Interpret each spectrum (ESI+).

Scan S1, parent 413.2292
163.0363 108 C7H8NaO3+
170.1171 54
182.1173 236
213.1636 57 C16H21+
214.1070 364
271.2053 73 C19H27O+
273.1821 518 C16H26NaO2+
274.1854 62
394.2733 75
413.2294 999 C23H34NaO5+ precursor
ID: Likely formula C23H34O5 ([M+Na]+, ion C23H34NaO5+). This scan alone may not settle the call. RT = 396 s

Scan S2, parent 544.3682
69.0699 332 C5H9+
83.0854 113 C6H11+
86.0963 208
88.0392 127
104.1068 999
134.0446 293
146.9814 339
339.2887 125
393.3142 131
485.2628 539
ID: Best ion formula, uncertain: C25H54NO11+. The call may need more than this one scan. RT = 397 s

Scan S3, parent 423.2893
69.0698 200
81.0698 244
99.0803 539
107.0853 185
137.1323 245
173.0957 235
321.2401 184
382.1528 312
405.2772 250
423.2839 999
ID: By mass alone: 137.1323 C10H17+, 107.0853 C8H11+, 99.0803 C6H11O+, 81.0698 C6H9+, 69.0698 C5H9+. RT = 397 s

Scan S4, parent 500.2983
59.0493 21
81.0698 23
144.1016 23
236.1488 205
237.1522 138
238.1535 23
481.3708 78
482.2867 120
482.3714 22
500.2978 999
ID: Losses from the precursor: H2O to 482.2867. By mass alone: 144.1016 C7H14NO2+, 81.0698 C6H9+, 59.0493 C3H7O+. RT = 397 s

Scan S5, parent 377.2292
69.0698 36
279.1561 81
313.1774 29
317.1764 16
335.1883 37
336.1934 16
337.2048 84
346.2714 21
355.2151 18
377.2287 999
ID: Best ion formula, uncertain: C20H34NaO5+. This scan alone may not settle the call. RT = 398 s

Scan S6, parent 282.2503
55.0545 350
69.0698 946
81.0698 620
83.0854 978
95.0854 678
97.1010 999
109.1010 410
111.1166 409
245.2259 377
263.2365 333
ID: Ion formula C18H33O2+; adduct and structure open. The selected precursor is its M+1 isotope peak. RT = 399 s

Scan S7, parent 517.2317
81.0698 21 C6H9+
136.0392 209
137.0427 30
220.0941 34
302.1734 23
314.1723 26 C16H26O6+•
420.0991 25
481.2551 248 C27H38NaO6+ (loss of HCl)
482.2587 39
517.2310 999 C27H39ClNaO6+ precursor
ID: Likely formula C27H39ClO6 ([M+Na]+, ion C27H39ClNaO6+). This scan alone may not settle the call. RT = 399 s

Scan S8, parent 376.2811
57.0701 13 C4H9+
69.0698 60 C5H9+
83.0855 12 C6H11+
157.1008 20 C12H13+
249.1634 21
279.1558 19
335.1528 12
335.1885 29
346.2706 23 C20H37NNaO2+ (loss of CH2O)
376.2810 999 C21H39NNaO3+ precursor
ID: Best ion formula, uncertain: C21H39NNaO3+. This ion alone may not settle the call. RT = 399 s

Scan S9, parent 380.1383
91.0541 466 C7H7+
132.0806 965 C9H10N+
133.0842 41
170.0445 63
320.2576 93
323.1173 153 C22H15N2O+ (loss of C2H3NO)
336.1948 43
339.1895 106
380.1388 999 C24H18N3O2+ precursor
ID: [M+H]+ of C24H17N3O2; best candidate, uncertain: Benzomalvin B, CN1C(=O)c2ccccc2-n2c(nc3ccccc3c2=O)C1=Cc1ccccc1. Class: Pyrimidodiazepines. RT = 400 s.
Possible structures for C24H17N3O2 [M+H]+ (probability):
Benzomalvin B, CN1C(=O)c2ccccc2-n2c(nc3ccccc3c2=O)C1=Cc1ccccc1 (0.69)
not listed (0.31)

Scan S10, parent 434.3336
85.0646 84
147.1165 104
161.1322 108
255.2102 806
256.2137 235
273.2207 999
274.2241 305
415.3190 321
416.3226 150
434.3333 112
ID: By mass alone: 161.1322 C12H17+, 147.1165 C11H15+, 85.0646 C5H9O+. RT = 401 s

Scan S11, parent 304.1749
113.0595 999 C6H9O2+
258.1484 93
260.1278 85
286.1433 100
ID: [M+NH4]+ of C14H22O6; a weak lead is C=C(C)C(=O)OCCOCCOCCOC(=O)C(=C)C or something close to it. Class: Carboxylic acids and derivatives. RT = 402 s.
Possible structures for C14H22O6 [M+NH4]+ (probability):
C=C(C)C(=O)OCCOCCOCCOC(=O)C(=C)C (0.40)
not listed (0.60)

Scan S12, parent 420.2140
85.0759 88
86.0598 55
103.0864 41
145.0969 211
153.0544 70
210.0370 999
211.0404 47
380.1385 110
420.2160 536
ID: Best ion formula, uncertain: C24H31NNaO4+. This ion alone may not settle the call. Some main peaks are unassigned, so the spectrum may be mixed. RT = 402 s

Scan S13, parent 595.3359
102.0548 190 C4H8NO2+
152.0341 332 C7H6NO3+
170.0443 229 C7H8NO4+
173.1322 273 C13H17+
188.0551 999 C7H10NO5+
198.1122 276 C10H16NO3+
229.1946 432 C17H25+
330.1693 176 C19H24NO4+
380.2206 175 C24H30NO3+
398.2317 399 C24H32NO4+
ID: Best ion formula, uncertain: C34H47N2O7+. This ion alone may not settle the call. RT = 403 s

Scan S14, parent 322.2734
62.0602 999 C2H8NO+
67.0543 69 C5H7+
69.0699 47 C5H9+
81.0698 109 C6H9+
93.0698 65 C7H9+
95.0854 115 C7H11+
107.0854 48 C8H11+
109.1010 63 C8H13+
121.1010 61 C9H13+
322.2740 142 C20H36NO2+ precursor
ID: A weak lead: NAE 18:3, C20H35NO2, [M+H]+. RT = 403 s

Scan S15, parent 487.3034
190.0626 649 C11H10O3+•
219.1741 319 C15H23O+
313.2155 915 C21H29O2+
341.2104 405 C22H29O3+
390.0706 316
391.2621 249 C27H35O2+ (loss of C2H8O4)
409.2727 999 C27H37O3+ (loss of C2H6O3)
446.1339 231
469.2943 239 C29H41O5+ (loss of H2O)
487.3036 375 C29H43O6+ precursor
ID: Likely formula C29H42O6 ([M+H]+, ion C29H43O6+). RT = 404 s

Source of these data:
Organism: Alternaria
Mass spectrometer: Q Exactive
Study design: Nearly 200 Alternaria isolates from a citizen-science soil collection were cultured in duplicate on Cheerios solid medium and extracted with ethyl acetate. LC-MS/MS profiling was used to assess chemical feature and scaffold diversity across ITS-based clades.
Time: 3 weeks
Method: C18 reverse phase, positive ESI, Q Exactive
Extract: ethyl acetate
Material: fungal culture extract
Data set: Chemical and Genetic Fungal Diversity
